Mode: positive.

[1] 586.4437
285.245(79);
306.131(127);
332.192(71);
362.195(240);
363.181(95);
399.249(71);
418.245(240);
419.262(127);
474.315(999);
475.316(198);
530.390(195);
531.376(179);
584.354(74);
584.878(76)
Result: Best ion formula, uncertain: C36H61NO3P+. A better scan would help confirm this. tR 499 s.

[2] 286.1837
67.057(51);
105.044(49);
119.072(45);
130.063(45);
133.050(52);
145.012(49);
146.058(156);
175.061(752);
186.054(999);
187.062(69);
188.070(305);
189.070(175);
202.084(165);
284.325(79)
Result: Probably not a sample metabolite as such: calcium adduct ion, CaC15H29NNa+. tR 508 s.

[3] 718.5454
96.092(108);
109.099(127);
151.143(183);
260.168(124);
261.155(108);
265.252(154) C18H33O+;
282.282(232) C18H36NO+;
286.180(132);
441.215(137);
497.278(975);
498.278(275);
577.518(999) C37H69O4+;
578.524(399);
579.526(127)
Result: Best ion formula, uncertain: C39H77NO8P+. Class: Glycerophospholipids. tR 509 s.

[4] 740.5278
120.965(344);
164.008(999) C2H8NNaO4P+;
172.107(88);
182.012(118);
236.137(135);
286.176(237);
307.119(94);
363.172(116);
415.195(96);
432.293(96);
577.515(355);
578.524(204);
599.501(402) C37H68NaO4+;
600.490(127)
Result: Best ion formula, uncertain: C39H76NNaO8P+. A better scan would help confirm this. tR 507 s.

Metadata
Source: Pseudomonas aeruginosa
Acquired on: microTOF LC
Preparation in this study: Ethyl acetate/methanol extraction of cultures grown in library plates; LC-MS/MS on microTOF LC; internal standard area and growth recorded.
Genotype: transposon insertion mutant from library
Strain: PA14
Extract: ethyl acetate/methanol
Project: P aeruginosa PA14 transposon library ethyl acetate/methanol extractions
